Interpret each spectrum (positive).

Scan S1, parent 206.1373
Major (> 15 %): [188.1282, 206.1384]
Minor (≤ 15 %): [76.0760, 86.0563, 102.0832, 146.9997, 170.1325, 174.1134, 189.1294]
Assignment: Tentatively Dexpanthenol, CC(C)(CO)C(O)C(=O)NCCCO (C9H19NO4, [M+H]+). Observed at 3.5 min.
Peaks: 76.0760 = C3H10NO+; 174.1134 = C8H16NO3+ (loss of CH4O); 188.1282 = C9H18NO3+ (loss of H2O); 206.1384 = precursor
Possible structures for C9H19NO4 [M+H]+ (probability): Dexpanthenol, CC(C)(CO)C(O)C(=O)NCCCO, p=0.61; not listed, p=0.39

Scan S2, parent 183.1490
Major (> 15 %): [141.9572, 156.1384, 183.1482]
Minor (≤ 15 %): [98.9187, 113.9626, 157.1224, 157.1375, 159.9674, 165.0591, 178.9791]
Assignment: Composition C10H19N2O+; not identified further. This scan alone may not settle the call. Observed at 3.3 min.

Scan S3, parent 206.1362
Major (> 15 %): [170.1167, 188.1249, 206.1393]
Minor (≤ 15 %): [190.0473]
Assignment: Tentative composition C9H20NO4+. Observed at 2.9 min.

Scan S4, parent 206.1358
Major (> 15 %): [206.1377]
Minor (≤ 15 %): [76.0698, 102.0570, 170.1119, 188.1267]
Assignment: Composition C9H20NO4+; not identified further. This scan alone may not settle the call. Observed at 2.7 min.

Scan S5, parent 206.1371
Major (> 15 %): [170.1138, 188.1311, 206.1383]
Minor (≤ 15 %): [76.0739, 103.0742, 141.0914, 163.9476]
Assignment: Composition C9H20NO4+; not identified further. This scan alone may not settle the call. Observed at 2.6 min.

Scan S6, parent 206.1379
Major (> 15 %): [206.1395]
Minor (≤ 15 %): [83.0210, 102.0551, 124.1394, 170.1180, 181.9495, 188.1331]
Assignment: Tentative composition C9H20NO4+. Observed at 3.0 min.

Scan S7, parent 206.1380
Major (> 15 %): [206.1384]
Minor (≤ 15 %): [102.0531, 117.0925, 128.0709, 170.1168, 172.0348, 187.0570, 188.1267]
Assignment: Tentatively Dexpanthenol, CC(C)(CO)C(O)C(=O)NCCCO (C9H19NO4, [M+H]+). Observed at 3.0 min.
Peaks: 102.0531 = C4H8NO2+; 117.0925 = C6H13O2+ (loss of C3H7NO2); 128.0709 = C6H10NO2+ (loss of C3H10O2); 170.1168 = C9H16NO2+ (loss of 2 H2O); 188.1267 = C9H18NO3+ (loss of H2O); 206.1384 = precursor
Possible structures for C9H19NO4 [M+H]+ (probability): Dexpanthenol, CC(C)(CO)C(O)C(=O)NCCCO, p=0.61; not listed, p=0.39

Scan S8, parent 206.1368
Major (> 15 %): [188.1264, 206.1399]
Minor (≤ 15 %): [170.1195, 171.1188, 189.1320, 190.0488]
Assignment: Composition C9H20NO4+; not identified further. This scan alone may not settle the call. Observed at 2.9 min.

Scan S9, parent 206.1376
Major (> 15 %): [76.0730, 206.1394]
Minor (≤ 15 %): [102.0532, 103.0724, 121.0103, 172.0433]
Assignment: Tentative composition C9H20NO4+. Observed at 2.9 min.

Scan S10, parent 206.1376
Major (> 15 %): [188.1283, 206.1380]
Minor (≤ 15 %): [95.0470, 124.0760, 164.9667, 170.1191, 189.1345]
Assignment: Likely formula C9H19NO4 ([M+H]+, ion C9H20NO4+). This scan alone may not settle the call. Observed at 2.5 min.
Peaks: 124.0760 = C7H10NO+ (loss of C2H10O3); 170.1191 = C9H16NO2+ (loss of 2 H2O); 188.1283 = C9H18NO3+ (loss of H2O); 206.1380 = precursor
Possible structures for C9H19NO4 [M+H]+ (probability): Dexpanthenol, CC(C)(CO)C(O)C(=O)NCCCO, p=0.35; 2-(hydroxymethyl)-6-propylpiperidine-3,4,5-triol, CCCC1NC(CO)C(O)C(O)C1O, p=0.10; not listed, p=0.55

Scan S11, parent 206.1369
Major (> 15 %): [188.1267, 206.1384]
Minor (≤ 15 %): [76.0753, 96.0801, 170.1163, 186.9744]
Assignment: Tentatively Dexpanthenol, CC(C)(CO)C(O)C(=O)NCCCO or a related isomer (C9H19NO4, [M+H]+). Observed at 3.6 min.
Peaks: 76.0753 = C3H10NO+; 96.0801 = C6H10N+; 170.1163 = C9H16NO2+ (loss of 2 H2O); 188.1267 = C9H18NO3+ (loss of H2O); 206.1384 = precursor
Possible structures for C9H19NO4 [M+H]+ (probability): Dexpanthenol, CC(C)(CO)C(O)C(=O)NCCCO, p=0.22; CC(NCCCCCC(=O)O)C(O)O, p=0.10; 2,4-dihydroxy-N-(3-hydroxypropyl)-2,3-dimethylbutanamide, CC(CO)C(C)(O)C(=O)NCCCO, p=0.06; 6-(2,3-dihydroxypropylamino)hexanoic acid, O=C(O)CCCCCNCC(O)CO, p=0.05; CC(O)CNC(=O)C(O)C(C)(C)CO (in silico), p=0.03; not listed, p=0.54

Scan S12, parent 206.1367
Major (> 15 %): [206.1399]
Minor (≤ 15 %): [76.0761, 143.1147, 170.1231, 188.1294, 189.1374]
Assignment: Likely formula C9H19NO4 ([M+H]+, ion C9H20NO4+). Observed at 3.2 min.
Peaks: 76.0761 = C3H10NO+; 188.1294 = C9H18NO3+ (loss of H2O); 206.1399 = precursor
Possible structures for C9H19NO4 [M+H]+ (probability): Dexpanthenol, CC(C)(CO)C(O)C(=O)NCCCO, p=0.14; not listed, p=0.86

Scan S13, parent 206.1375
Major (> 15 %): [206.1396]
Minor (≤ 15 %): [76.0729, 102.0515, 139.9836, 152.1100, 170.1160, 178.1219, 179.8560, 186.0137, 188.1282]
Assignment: Tentatively Dexpanthenol, CC(C)(CO)C(O)C(=O)NCCCO (C9H19NO4, [M+H]+). Observed at 3.3 min.

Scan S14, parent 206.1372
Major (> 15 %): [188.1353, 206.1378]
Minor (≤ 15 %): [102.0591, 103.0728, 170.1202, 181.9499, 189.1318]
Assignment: Tentative composition C9H20NO4+. This scan alone may not settle the call. Observed at 3.1 min.

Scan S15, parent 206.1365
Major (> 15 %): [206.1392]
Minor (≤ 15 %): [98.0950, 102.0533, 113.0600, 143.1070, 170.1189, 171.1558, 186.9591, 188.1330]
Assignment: Tentative composition C9H20NO4+. This scan alone may not settle the call. Observed at 2.5 min.
Peaks: 98.0950 = C6H12N+; 102.0533 = C4H8NO2+; 113.0600 = C6H9O2+ (loss of C3H11NO2); 143.1070 = C8H15O2+ (loss of CH5NO2); 170.1189 = C9H16NO2+ (loss of 2 H2O); 206.1392 = precursor
Possible structures for C9H19NO4 [M+H]+ (probability): Dexpanthenol, CC(C)(CO)C(O)C(=O)NCCCO, p=0.17; not listed, p=0.83

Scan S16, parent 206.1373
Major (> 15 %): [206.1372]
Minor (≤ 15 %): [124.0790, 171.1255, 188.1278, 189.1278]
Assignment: Tentative composition C9H20NO4+. Observed at 2.8 min.
Peaks: 188.1278 = C9H18NO3+ (loss of H2O); 206.1372 = precursor
Possible structures for C9H19NO4 [M+H]+ (probability): Dexpanthenol, CC(C)(CO)C(O)C(=O)NCCCO, p=0.37; not listed, p=0.63

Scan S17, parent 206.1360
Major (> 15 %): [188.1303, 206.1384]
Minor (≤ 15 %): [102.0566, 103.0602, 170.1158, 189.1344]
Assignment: Likely formula C9H19NO4 ([M+H]+, ion C9H20NO4+). Observed at 3.3 min.

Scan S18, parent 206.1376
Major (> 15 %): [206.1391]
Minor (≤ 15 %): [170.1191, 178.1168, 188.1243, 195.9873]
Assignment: Tentative composition C9H20NO4+. Observed at 3.3 min.

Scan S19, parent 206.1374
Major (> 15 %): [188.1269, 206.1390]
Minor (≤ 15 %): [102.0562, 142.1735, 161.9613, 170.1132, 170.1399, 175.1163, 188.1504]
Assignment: Tentatively Dexpanthenol, CC(C)(CO)C(O)C(=O)NCCCO (C9H19NO4, [M+H]+). Observed at 2.8 min.

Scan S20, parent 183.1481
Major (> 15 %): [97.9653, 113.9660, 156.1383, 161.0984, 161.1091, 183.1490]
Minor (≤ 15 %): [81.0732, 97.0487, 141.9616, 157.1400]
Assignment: Likely formula C10H18N2O ([M+H]+, ion C10H19N2O+). Observed at 3.4 min.

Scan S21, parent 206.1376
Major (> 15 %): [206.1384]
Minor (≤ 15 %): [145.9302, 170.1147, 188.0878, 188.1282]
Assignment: Composition C9H20NO4+; not identified further. This scan alone may not settle the call. Observed at 2.7 min.

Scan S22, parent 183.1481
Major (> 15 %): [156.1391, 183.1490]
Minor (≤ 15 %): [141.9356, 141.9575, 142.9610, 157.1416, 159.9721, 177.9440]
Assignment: Likely formula C10H18N2O ([M+H]+, ion C10H19N2O+). This scan alone may not settle the call. Observed at 3.3 min.
Peaks: 156.1391 = C9H18NO+ (loss of HCN); 183.1490 = precursor

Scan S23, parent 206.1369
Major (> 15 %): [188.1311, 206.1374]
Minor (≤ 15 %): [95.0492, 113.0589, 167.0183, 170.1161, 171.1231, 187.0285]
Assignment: Tentative composition C9H20NO4+. This scan alone may not settle the call. Observed at 2.9 min.
Peaks: 95.0492 = C6H7O+; 113.0589 = C6H9O2+ (loss of C3H11NO2); 170.1161 = C9H16NO2+ (loss of 2 H2O); 206.1374 = precursor

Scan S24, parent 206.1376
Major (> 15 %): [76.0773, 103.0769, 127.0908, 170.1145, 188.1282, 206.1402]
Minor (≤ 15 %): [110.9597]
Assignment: Tentatively Dexpanthenol, CC(C)(CO)C(O)C(=O)NCCCO (C9H19NO4, [M+H]+). Observed at 3.0 min.
Peaks: 76.0773 = C3H10NO+; 103.0769 = C5H11O2+; 188.1282 = C9H18NO3+ (loss of H2O); 206.1402 = precursor
Possible structures for C9H19NO4 [M+H]+ (probability): Dexpanthenol, CC(C)(CO)C(O)C(=O)NCCCO, p=0.56; CC(O)CNC(=O)C(O)C(C)(C)CO (in silico), p=0.04; not listed, p=0.40

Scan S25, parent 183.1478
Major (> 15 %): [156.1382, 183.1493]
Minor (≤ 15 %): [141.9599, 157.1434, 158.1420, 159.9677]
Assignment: Likely formula C10H18N2O ([M+H]+, ion C10H19N2O+). This scan alone may not settle the call. Observed at 3.3 min.
Peaks: 156.1382 = C9H18NO+ (loss of HCN); 183.1493 = precursor

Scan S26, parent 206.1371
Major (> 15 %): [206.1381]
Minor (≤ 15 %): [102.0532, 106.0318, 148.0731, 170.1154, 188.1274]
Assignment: Likely formula C9H19NO4 ([M+H]+, ion C9H20NO4+). Observed at 2.9 min.
Peaks: 102.0532 = C4H8NO2+; 170.1154 = C9H16NO2+ (loss of 2 H2O); 188.1274 = C9H18NO3+ (loss of H2O); 206.1381 = precursor
Possible structures for C9H19NO4 [M+H]+ (probability): Dexpanthenol, CC(C)(CO)C(O)C(=O)NCCCO, p=0.43; not listed, p=0.57

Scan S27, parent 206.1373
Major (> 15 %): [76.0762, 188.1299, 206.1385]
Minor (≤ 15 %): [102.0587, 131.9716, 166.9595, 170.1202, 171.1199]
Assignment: Tentatively Dexpanthenol, CC(C)(CO)C(O)C(=O)NCCCO (C9H19NO4, [M+H]+). This scan alone may not settle the call. Observed at 3.1 min.
Peaks: 76.0762 = C3H10NO+; 188.1299 = C9H18NO3+ (loss of H2O); 206.1385 = precursor
Possible structures for C9H19NO4 [M+H]+ (probability): Dexpanthenol, CC(C)(CO)C(O)C(=O)NCCCO, p=0.55; not listed, p=0.45

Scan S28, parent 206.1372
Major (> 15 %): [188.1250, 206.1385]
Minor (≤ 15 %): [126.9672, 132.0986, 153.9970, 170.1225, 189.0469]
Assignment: Tentative composition C9H20NO4+. This scan alone may not settle the call. Observed at 2.7 min.

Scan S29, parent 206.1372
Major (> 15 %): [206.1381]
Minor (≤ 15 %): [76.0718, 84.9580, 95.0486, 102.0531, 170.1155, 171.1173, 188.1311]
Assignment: Tentative composition C9H20NO4+. Observed at 3.2 min.
Peaks: 95.0486 = C6H7O+; 102.0531 = C4H8NO2+; 170.1155 = C9H16NO2+ (loss of 2 H2O); 206.1381 = precursor
Possible structures for C9H19NO4 [M+H]+ (probability): Dexpanthenol, CC(C)(CO)C(O)C(=O)NCCCO, p=0.07; CC(O)CC(O)CC(=O)NCCCO (in silico), p=0.04; not listed, p=0.89

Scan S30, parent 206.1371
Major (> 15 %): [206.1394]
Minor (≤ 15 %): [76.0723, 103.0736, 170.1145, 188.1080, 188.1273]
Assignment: Composition C9H20NO4+; not identified further. This scan alone may not settle the call. Observed at 3.4 min.

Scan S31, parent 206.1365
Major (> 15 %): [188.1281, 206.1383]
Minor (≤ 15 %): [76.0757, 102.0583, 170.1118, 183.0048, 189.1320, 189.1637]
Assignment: Composition C9H20NO4+; not identified further. This scan alone may not settle the call. Observed at 2.9 min.

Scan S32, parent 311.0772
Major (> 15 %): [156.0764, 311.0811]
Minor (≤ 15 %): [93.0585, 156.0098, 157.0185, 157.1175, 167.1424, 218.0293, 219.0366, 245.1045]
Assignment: Tentatively Sulfadimethoxine, COc1cc(NS(=O)(=O)c2ccc(N)cc2)nc(OC)n1 or a related isomer (C12H14N4O4S, [M+H]+). This scan alone may not settle the call. Observed at 3.4 min.
Peaks: 156.0764 = C6H10N3O2+; 157.0185 = C4H5N4OS+; 218.0293 = C11H8NO2S+ (loss of CH7N3O2); 245.1045 = C12H13N4O2+ (loss of H2O2S); 311.0811 = precursor
Possible structures for C12H14N4O4S [M+H]+ (probability): Sulfadimethoxine, COc1cc(NS(=O)(=O)c2ccc(N)cc2)nc(OC)n1, p=0.24; Sulfadoxine, COc1ncnc(NS(=O)(=O)c2ccc(N)cc2)c1OC, p=0.05; sulphamoprine, COc1cc(OC)nc(NS(=O)(=O)c2ccc(N)cc2)n1, p=0.03; not listed, p=0.68

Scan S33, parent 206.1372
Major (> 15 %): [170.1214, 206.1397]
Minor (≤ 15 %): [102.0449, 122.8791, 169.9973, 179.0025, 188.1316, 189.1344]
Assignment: Composition C9H20NO4+; not identified further. This scan alone may not settle the call. Observed at 3.0 min.

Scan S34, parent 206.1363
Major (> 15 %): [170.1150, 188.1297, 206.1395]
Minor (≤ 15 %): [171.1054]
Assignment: Tentatively Dexpanthenol, CC(C)(CO)C(O)C(=O)NCCCO (C9H19NO4, [M+H]+). This scan alone may not settle the call. Observed at 2.9 min.
Peaks: 188.1297 = C9H18NO3+ (loss of H2O); 206.1395 = precursor
Possible structures for C9H19NO4 [M+H]+ (probability): Dexpanthenol, CC(C)(CO)C(O)C(=O)NCCCO, p=0.68; CC(O)CNC(=O)C(O)C(C)(C)CO (in silico), p=0.04; not listed, p=0.28

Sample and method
Mass spectrometer: maXis
Sample: run type: blank
Data set: skin swabs
Tags: skin swabs, lesions
